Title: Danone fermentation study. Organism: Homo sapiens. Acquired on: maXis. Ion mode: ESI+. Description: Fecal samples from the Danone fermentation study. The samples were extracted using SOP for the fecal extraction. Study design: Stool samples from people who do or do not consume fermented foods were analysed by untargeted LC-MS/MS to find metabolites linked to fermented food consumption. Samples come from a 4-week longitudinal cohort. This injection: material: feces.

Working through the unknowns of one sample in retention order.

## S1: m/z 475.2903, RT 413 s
215.0189 = 1.000 <C8H7O7+>
187.0229 = 0.872 <C7H7O6+>
271.0812 = 0.653
141.0177 = 0.595 <C6H5O4+>
159.0284 = 0.489 <C6H7O5+>
169.0114 = 0.305
123.0079 = 0.273
243.0887 = 0.241
299.1467 = 0.238
225.0721 = 0.153
327.1448 = 0.148
473.3727 = 0.131
401.2175 = 0.109 <C20H33O8+ (loss of C4H10O)>
272.0868 = 0.105
472.3303 = 0.102
132.1036 = 0.098
473.3164 = 0.097
150.9964 = 0.094
300.1592 = 0.092
187.1493 = 0.077
233.0215 = 0.075
473.2694 = 0.075
345.1581 = 0.073
171.1186 = 0.069
135.1140 = 0.067
163.0824 = 0.067
113.1233 = 0.066
89.0602 = 0.064 <C4H9O2+>
142.0224 = 0.064
373.2267 = 0.062
151.0769 = 0.061
197.0108 = 0.061
455.3167 = 0.058
457.2755 = 0.058
457.3130 = 0.056
195.1395 = 0.055
-> Likely formula C24H42O9 ([M+H]+, ion C24H43O9+). Class: Carboxylic acids and derivatives. This scan alone may not settle the call. Confidence 0.87.

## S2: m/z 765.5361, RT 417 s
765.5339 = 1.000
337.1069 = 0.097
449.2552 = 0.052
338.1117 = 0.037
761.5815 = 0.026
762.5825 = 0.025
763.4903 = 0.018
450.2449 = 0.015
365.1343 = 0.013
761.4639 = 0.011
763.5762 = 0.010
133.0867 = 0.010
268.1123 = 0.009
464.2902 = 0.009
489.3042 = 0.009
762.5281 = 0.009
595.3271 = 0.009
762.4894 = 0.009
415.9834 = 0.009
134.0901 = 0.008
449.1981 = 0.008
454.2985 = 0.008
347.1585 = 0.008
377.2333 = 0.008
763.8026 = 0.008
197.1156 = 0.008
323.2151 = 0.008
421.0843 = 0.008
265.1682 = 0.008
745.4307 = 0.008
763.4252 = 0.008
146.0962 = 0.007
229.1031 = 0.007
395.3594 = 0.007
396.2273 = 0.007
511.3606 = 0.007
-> Tentative composition C38H78NaO13+. This ion alone may not settle the call.

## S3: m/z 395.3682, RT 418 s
395.3681 = 1.000 <precursor>
145.1020 = 0.125 <C11H13+>
159.1166 = 0.123 <C12H15+>
133.1017 = 0.108 <C10H13+>
147.1177 = 0.082
81.0695 = 0.070 <C6H9+>
377.3255 = 0.069
173.1339 = 0.054
95.0860 = 0.040 <C7H11+>
255.2118 = 0.040 <C19H27+>
157.1017 = 0.039 <C12H13+>
195.1237 = 0.039
107.0856 = 0.034 <C8H11+>
241.1951 = 0.032 <C18H25+>
213.1656 = 0.030
161.1316 = 0.029 <C12H17+>
97.1006 = 0.029 <C7H13+>
275.2728 = 0.028 <C20H35+>
131.0872 = 0.026
85.1016 = 0.025 <C6H13+>
105.0698 = 0.025 <C8H9+>
83.0854 = 0.025 <C6H11+>
289.2900 = 0.025 <C21H37+>
119.0856 = 0.025 <C9H11+>
199.1497 = 0.022
109.1028 = 0.022
111.1167 = 0.021 <C8H15+>
146.1065 = 0.021
201.1655 = 0.021
135.1171 = 0.020 <C10H15+>
89.0590 = 0.018
125.1329 = 0.018 <C9H17+>
185.1339 = 0.017
121.1013 = 0.017 <C9H13+>
227.1802 = 0.016 <C17H23+>
123.1180 = 0.015
-> Tentative composition C29H47+. Class: Steroids and steroid derivatives. Confidence 0.88.
Candidates, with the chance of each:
Ikshusterol, CCC(CCC(C)C1CCC2C3C(O)C=C4CC(O)CCC4(C)C3CCC12C)C(C)C as [M+H-2H2O]+ (19%)
Stigmast-4-ene-3,6-diol, CCC(CCC(C)C1CCC2C3CC(O)C4=CC(O)CCC4(C)C3CCC12C)C(C)C as [M+H-2H2O]+ (4%)
CCC(CCC(C)C1CCC2C3C=CC4=CC=CCC4(C)C3CCC12C)C(C)C as [M+H]+ (4%)
none of these (73%)

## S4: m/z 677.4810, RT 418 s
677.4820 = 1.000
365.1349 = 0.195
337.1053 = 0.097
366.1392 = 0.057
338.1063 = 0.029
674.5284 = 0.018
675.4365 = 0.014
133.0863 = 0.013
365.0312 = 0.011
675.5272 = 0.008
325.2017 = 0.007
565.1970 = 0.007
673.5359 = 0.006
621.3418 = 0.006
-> Tentative composition C34H70NaO11+. This ion alone may not settle the call.

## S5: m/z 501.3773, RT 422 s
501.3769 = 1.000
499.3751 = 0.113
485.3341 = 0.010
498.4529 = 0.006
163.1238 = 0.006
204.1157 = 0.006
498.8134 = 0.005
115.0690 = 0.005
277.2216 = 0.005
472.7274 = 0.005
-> Tentative composition C26H54NaO7+. This ion alone may not settle the call.

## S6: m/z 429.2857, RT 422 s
225.0762 = 1.000 <C11H13O5+>
151.0768 = 0.314
179.0705 = 0.289 <C10H11O3+>
281.1390 = 0.277
427.3083 = 0.217
299.1486 = 0.205 <C15H23O6+>
197.0837 = 0.167
125.0968 = 0.159 <C8H13O+>
243.0897 = 0.155
226.0815 = 0.138
253.1417 = 0.132 <C14H21O4+>
427.3479 = 0.127
355.2114 = 0.114 <C19H31O6+ (loss of C4H10O)>
356.2152 = 0.093
207.0649 = 0.077 <C11H11O4+>
282.1372 = 0.063
244.0880 = 0.061
300.1477 = 0.057
127.0402 = 0.054
133.0659 = 0.052
235.1282 = 0.047
157.0988 = 0.046
125.0599 = 0.040
121.1016 = 0.038
411.3596 = 0.038
409.2434 = 0.038
198.0951 = 0.037
169.0883 = 0.034
181.0843 = 0.034
353.2006 = 0.034
409.3548 = 0.034
411.1494 = 0.034
227.0812 = 0.034
283.2804 = 0.031
-> Likely formula C23H40O7 ([M+H]+, ion C23H41O7+). This scan alone may not settle the call. Confidence 0.77.

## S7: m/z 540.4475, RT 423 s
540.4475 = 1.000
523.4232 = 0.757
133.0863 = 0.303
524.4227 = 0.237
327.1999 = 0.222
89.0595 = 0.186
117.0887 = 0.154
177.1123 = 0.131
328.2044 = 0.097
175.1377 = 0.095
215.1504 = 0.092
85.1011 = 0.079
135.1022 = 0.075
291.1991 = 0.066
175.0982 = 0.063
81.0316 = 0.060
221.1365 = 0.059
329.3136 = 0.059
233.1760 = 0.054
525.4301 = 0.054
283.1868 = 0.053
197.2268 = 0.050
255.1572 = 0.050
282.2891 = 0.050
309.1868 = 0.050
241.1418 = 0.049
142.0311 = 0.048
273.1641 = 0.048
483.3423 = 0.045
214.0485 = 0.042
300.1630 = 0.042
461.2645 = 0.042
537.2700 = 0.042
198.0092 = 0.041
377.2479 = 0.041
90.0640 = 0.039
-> Tentative composition C28H62NO8+.

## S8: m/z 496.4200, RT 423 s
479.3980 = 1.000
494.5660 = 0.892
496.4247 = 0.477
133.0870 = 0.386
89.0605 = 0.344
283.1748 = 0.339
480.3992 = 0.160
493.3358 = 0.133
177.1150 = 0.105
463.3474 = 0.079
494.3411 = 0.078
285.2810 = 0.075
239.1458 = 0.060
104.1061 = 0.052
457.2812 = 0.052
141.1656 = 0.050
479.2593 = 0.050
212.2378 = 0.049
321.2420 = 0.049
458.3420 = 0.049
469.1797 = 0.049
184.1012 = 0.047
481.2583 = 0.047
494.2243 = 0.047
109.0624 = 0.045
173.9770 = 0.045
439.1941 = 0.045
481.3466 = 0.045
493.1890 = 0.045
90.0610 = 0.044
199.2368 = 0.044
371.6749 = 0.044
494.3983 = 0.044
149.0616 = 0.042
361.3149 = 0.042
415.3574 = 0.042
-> Likely formula C26H54O7 ([M+NH4]+, ion C26H58NO7+).

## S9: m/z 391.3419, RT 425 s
145.1019 = 1.000 <C11H13+>
159.1166 = 0.965 <C12H15+>
195.1225 = 0.459 <C8H19O5+>
133.1008 = 0.394 <C10H13+>
81.0691 = 0.363 <C6H9+>
97.0652 = 0.363 <C6H9O+>
147.1157 = 0.361 <C11H15+>
391.3409 = 0.307 <precursor>
133.0878 = 0.292
131.0854 = 0.264 <C10H11+>
89.0583 = 0.258
213.1666 = 0.232
161.1322 = 0.210 <C12H17+>
95.0858 = 0.204 <C7H11+>
97.1012 = 0.191 <C7H13+>
255.2099 = 0.190
85.0986 = 0.178
389.2650 = 0.178
187.1500 = 0.173
157.1020 = 0.171
109.1024 = 0.165
163.1511 = 0.139
253.1955 = 0.126
185.1278 = 0.121
115.0540 = 0.112
127.1476 = 0.110 <C9H19+>
135.1170 = 0.110 <C10H15+>
211.1605 = 0.102
119.0890 = 0.099
130.0771 = 0.097
139.1534 = 0.087
151.0948 = 0.087
117.0698 = 0.084 <C9H9+>
141.0686 = 0.076
173.1318 = 0.076 <C13H17+>
241.2026 = 0.074
-> Likely formula C22H46O5 ([M+H]+, ion C22H47O5+). This scan alone may not settle the call. Confidence 0.72.
Candidates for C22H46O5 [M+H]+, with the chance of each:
2-[2-[2-(2-tetradecoxyethoxy)ethoxy]ethoxy]ethanol, CCCCCCCCCCCCCCOCCOCCOCCOCCO (34%)
none of these (66%)

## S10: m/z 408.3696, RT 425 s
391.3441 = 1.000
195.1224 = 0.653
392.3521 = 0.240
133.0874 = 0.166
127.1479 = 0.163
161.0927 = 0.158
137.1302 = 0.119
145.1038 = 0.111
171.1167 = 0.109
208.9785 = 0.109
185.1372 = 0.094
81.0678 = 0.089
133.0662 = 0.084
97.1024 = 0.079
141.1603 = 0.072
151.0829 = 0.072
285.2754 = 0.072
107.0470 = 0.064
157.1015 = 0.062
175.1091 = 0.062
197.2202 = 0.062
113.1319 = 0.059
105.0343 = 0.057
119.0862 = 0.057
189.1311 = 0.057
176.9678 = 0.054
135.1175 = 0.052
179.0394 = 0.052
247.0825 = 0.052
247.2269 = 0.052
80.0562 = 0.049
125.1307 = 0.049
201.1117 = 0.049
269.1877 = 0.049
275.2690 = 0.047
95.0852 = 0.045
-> Tentative composition C22H50NO5+. This scan alone may not settle the call.

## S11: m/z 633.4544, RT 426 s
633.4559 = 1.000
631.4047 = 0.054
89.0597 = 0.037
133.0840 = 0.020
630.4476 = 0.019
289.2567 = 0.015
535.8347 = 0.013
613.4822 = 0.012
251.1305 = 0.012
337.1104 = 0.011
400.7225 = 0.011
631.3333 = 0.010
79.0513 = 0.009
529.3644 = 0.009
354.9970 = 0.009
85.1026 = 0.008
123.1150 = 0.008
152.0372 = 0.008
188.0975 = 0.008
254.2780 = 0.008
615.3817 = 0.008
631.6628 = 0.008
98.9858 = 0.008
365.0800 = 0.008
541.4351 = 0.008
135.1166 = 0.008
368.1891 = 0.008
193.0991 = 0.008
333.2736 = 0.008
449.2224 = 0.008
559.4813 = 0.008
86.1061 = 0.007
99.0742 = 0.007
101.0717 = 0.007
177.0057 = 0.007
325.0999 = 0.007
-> Tentative composition C32H66NaO10+. This ion alone may not settle the call.

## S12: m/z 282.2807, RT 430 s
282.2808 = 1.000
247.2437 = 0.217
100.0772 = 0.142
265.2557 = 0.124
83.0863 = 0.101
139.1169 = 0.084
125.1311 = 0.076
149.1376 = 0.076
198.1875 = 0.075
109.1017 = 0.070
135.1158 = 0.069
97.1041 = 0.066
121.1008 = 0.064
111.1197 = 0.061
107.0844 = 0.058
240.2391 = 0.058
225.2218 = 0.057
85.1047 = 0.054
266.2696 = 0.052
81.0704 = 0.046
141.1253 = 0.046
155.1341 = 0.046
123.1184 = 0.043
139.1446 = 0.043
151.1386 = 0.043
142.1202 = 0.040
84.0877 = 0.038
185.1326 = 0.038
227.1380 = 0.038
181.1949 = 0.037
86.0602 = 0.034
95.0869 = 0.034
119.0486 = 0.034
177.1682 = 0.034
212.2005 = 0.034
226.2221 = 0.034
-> Neutral losses: H2O + NH3 to 247.2437. Small ions: 109.1017 C8H13+, 86.0602 C4H8NO+, 83.0863 C6H11+, 81.0704 C6H9+. Formula: undetermined. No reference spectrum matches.

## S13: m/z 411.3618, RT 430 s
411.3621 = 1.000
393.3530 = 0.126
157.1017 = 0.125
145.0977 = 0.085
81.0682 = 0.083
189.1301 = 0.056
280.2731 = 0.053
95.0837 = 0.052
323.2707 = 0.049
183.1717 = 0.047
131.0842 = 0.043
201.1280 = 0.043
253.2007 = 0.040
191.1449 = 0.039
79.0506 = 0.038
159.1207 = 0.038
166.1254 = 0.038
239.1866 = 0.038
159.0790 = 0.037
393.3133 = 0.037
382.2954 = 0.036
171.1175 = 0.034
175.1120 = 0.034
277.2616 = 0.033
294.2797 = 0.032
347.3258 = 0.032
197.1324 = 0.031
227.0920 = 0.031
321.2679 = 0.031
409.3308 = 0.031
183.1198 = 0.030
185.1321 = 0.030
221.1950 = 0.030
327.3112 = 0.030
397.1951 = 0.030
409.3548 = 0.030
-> Tentative composition C29H47O+.

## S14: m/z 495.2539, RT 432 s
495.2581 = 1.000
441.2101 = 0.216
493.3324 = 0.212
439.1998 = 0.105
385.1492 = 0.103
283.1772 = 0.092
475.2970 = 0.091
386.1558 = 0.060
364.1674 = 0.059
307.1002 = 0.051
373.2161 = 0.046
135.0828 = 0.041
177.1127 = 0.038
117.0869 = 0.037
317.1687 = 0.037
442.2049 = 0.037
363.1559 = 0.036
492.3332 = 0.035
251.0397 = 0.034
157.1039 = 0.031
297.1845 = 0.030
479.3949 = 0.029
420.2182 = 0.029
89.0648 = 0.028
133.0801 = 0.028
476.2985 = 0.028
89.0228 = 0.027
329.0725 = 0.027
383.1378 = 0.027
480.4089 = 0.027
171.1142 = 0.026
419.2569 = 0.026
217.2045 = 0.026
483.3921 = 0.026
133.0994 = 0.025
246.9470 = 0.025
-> Small ions: 89.0228 C3H5O3+. Formula: undetermined. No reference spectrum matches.

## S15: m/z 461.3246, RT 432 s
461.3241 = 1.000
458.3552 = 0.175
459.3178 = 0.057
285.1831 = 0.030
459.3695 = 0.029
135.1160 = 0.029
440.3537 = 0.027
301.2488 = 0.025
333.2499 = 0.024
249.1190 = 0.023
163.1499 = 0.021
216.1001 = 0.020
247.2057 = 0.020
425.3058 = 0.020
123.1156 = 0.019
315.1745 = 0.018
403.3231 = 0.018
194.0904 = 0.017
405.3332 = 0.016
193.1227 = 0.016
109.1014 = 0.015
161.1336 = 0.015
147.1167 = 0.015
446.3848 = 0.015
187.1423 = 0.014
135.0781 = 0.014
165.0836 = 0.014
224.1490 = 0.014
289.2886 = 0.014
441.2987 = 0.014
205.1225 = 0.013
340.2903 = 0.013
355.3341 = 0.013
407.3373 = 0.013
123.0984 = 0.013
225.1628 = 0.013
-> Tentative composition C28H45O5+. This scan alone may not settle the call.

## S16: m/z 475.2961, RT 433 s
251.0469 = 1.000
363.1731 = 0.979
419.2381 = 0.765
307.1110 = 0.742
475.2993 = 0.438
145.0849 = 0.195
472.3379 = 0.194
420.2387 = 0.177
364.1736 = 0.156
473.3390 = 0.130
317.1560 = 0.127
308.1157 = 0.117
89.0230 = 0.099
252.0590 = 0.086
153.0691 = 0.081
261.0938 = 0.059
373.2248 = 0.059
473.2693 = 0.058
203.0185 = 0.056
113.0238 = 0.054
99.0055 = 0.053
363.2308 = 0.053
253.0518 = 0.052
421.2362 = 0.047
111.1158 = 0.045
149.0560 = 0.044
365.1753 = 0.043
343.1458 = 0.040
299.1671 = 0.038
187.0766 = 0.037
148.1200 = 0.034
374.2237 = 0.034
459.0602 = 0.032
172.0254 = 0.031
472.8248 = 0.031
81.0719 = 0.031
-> Tentative composition C28H44O4P+. This scan alone may not settle the call.
